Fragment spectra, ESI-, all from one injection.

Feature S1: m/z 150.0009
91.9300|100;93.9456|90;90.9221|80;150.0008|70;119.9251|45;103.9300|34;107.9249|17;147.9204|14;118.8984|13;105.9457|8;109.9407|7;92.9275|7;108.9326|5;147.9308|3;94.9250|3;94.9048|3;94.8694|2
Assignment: Likely inorganic or metal-containing ion. Estimated probability 0.80. The spectrum may be mixed. RT = 630 s Energy setting: 21.5.

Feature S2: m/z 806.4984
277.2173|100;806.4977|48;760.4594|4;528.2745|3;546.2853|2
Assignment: Probably PS 38:6, C44H74NO10P, as [M-H]-. Estimated probability 0.83. RT = 628 s Energy setting: 21.5.
Assigned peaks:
m/z 277.2173 C18H29O2-
m/z 806.4977 C44H73NO10P- precursor

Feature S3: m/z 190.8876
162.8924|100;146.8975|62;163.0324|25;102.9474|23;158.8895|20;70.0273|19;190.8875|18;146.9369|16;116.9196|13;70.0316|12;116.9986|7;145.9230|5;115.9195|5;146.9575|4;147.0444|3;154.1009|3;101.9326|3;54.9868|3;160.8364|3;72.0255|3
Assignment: Likely inorganic or metal-containing ion. Estimated probability 0.80. The spectrum may be mixed. RT = 627 s Energy setting: 21.5.

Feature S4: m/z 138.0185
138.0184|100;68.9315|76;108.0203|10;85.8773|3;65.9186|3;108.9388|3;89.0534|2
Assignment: Likely inorganic or metal-containing ion. A better scan would help confirm this. Estimated probability 0.78. RT = 635 s Energy setting: 21.5.

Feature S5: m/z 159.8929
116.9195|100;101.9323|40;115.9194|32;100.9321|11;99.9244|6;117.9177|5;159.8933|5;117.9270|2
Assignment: Likely inorganic or metal-containing ion. Estimated probability 0.80. The spectrum may be mixed. RT = 630 s Energy setting: 21.5.

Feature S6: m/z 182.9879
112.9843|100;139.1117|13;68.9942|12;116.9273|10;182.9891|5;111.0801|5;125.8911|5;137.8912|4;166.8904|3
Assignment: Likely inorganic or metal-containing ion. A better scan would help confirm this. Estimated probability 0.78. RT = 629 s Energy setting: 21.5.

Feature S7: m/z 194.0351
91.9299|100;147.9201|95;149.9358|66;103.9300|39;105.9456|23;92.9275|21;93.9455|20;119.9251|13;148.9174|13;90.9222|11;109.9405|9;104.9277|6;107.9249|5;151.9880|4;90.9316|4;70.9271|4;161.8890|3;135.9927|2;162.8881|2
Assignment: Likely inorganic or metal-containing ion. Estimated probability 0.80. The spectrum may be mixed. RT = 629 s Energy setting: 21.5.

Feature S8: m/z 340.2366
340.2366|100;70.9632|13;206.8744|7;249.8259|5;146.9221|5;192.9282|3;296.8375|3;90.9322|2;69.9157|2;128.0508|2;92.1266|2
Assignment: The ion is C23H31O2-. The selected precursor is its M+1 isotope peak. RT = 628 s Energy setting: 21.5.

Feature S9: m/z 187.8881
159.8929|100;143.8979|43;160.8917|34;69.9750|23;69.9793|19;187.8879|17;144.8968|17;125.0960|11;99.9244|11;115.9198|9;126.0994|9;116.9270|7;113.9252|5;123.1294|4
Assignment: Likely inorganic or metal-containing ion. Estimated probability 0.80. RT = 628 s Energy setting: 21.5.

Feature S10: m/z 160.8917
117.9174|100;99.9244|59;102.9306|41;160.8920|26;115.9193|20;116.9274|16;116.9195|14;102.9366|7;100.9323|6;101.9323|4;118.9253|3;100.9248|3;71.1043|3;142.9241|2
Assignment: Likely inorganic or metal-containing ion. Estimated probability 0.80. The spectrum may be mixed. RT = 629 s Energy setting: 21.5.

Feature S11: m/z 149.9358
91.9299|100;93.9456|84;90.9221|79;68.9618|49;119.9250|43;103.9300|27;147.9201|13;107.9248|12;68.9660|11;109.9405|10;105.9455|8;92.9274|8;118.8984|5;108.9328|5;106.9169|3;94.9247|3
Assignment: Likely inorganic or metal-containing ion. Estimated probability 0.80. RT = 631 s Energy setting: 21.5.

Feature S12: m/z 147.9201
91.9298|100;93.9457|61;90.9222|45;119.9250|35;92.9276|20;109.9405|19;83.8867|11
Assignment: Likely inorganic or metal-containing ion. Estimated probability 0.80. RT = 628 s Energy setting: 21.5.

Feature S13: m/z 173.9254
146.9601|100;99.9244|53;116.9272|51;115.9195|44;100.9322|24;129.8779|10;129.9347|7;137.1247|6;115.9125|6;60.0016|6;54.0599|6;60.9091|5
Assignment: Likely inorganic or metal-containing ion. Estimated probability 0.80. RT = 630 s Energy setting: 21.5.

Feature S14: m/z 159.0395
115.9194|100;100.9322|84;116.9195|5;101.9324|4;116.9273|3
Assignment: Likely inorganic or metal-containing ion. Estimated probability 0.80. The spectrum may be mixed. RT = 632 s Energy setting: 21.5.

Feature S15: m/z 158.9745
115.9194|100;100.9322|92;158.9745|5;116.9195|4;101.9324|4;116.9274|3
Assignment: Likely inorganic or metal-containing ion. Estimated probability 0.80. RT = 634 s Energy setting: 21.5.

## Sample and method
Species: Solanum lycopersicum
MS platform: Thermo Q Exactive Plus Orbitrap
Preparation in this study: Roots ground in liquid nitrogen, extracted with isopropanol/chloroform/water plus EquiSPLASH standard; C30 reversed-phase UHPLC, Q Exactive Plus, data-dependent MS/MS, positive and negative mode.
Material: roots
Treatment: hypoxia (48 h waterlogging)
Strain: Moneymaker
Method: C30 reversed phase, negative mode
Extract: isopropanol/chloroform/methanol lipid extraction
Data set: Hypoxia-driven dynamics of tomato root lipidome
